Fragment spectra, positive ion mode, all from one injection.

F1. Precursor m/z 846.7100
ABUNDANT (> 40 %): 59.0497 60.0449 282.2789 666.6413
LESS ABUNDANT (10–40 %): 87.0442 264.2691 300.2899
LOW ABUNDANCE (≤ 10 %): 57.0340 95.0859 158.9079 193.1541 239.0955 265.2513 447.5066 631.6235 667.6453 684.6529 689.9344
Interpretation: By mass alone: 95.0859 C7H11+, 87.0442 C4H7O2+, 60.0449 C2H6NO+, 59.0497 C3H7O+, 57.0340 C3H5O+. No confident formula. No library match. tR 6.9 min.

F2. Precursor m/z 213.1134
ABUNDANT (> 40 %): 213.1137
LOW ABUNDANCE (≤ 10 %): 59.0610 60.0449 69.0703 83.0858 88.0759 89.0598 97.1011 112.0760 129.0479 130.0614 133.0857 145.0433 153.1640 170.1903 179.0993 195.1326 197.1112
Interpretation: Best ion formula, uncertain: C12H13N4+. Another ion of the same compound would help confirm this. tR 6.8 min.

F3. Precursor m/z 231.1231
ABUNDANT (> 40 %): 150.0664 [C7H8N3O+ loss of C5H7N] 231.1238 [C12H15N4O+ (precursor)]
LESS ABUNDANT (10–40 %): 83.0606 [C4H7N2+ loss of C8H8N2O] 87.9772 104.0084 107.0605 [C6H7N2+ loss of C6H8N2O] 148.0870 [C8H10N3+ loss of C4H5NO] 149.0712 [C8H9N2O+ loss of C4H6N2] 162.9981 189.1137 [C10H13N4+ loss of C2H2O] 190.0973 [C10H12N3O+ loss of C2H3N]
LOW ABUNDANCE (≤ 10 %): 90.9768 105.0035 121.9729 124.0866 [C6H10N3+ loss of C6H5NO] 125.0708 [C6H9N2O+ loss of C6H6N2] 165.9625
Interpretation: Likely formula C12H14N4O ([M+H]+, ion C12H15N4O+). A better scan would help confirm this. tR 6.8 min.

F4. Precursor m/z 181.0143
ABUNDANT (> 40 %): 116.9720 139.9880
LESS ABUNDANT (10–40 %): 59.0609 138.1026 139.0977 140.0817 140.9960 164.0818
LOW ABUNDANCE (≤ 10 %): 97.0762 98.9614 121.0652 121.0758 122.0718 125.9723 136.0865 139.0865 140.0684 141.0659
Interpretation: Reads as nickel adduct ion (NiC6H9N3+). tR 6.9 min.

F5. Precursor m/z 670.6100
ABUNDANT (> 40 %): 670.6088 [C42H81NNaO3+ (precursor)]
LESS ABUNDANT (10–40 %): 59.0498 [C3H7O+]
LOW ABUNDANCE (≤ 10 %): 57.0340 [C3H5O+] 58.0040 71.0862 [C5H11+] 87.0442 [C4H7O2+] 162.9977 439.2264
Interpretation: Probably Cer 42:2;O2, C42H81NO3, as [M+Na]+. Another ion of the same compound would help confirm this. tR 6.9 min.

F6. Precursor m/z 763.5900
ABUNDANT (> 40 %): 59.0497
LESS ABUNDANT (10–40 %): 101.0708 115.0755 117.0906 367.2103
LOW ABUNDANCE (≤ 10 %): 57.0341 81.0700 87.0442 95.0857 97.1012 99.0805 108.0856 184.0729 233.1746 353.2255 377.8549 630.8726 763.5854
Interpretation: By mass alone: 101.0708 C4H9N2O+, 97.1012 C7H13+, 95.0857 C7H11+, 87.0442 C4H7O2+, 81.0700 C6H9+, 59.0497 C3H7O+, 57.0341 C3H5O+. No confident formula. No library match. tR 6.8 min.

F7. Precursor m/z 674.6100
ABUNDANT (> 40 %): 59.0497 [C3H7O+] 674.6100 [C41H81NNaO4+ (precursor)]
LESS ABUNDANT (10–40 %): 87.0440 [C4H7O2+] 117.0912 [C6H13O2+]
LOW ABUNDANCE (≤ 10 %): 57.0341 [C3H5O+] 60.0529 99.0807 [C6H11O+] 108.0859 115.0755 [C6H11O2+] 175.1330 [C9H19O3+] 233.1756 [C12H25O4+] 416.2321 484.5367 622.0416
Interpretation: Tentatively the lipid Cer 41:1;O3 (C41H81NO4, [M+Na]+). Another ion of the same compound would help confirm this. tR 6.9 min.

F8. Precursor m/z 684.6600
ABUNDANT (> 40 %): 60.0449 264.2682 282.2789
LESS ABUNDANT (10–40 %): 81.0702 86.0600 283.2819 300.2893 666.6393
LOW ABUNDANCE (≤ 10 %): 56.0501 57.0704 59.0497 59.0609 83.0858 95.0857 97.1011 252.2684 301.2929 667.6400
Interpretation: By mass alone: 97.1011 C7H13+, 95.0857 C7H11+, 86.0600 C4H8NO+, 83.0858 C6H11+, 81.0702 C6H9+, 60.0449 C2H6NO+, 59.0609 C2H7N2+, 59.0497 C3H7O+, 57.0704 C4H9+, 56.0501 C3H6N+. No confident formula. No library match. tR 6.8 min.

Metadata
Organism: Homo sapiens
MS platform: Q Exactive
Time: day 3
Material: feces
Method: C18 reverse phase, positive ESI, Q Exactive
Extract: ethanol-water (9:1)
Tags: SEED, untargeted metabolomics, fecal
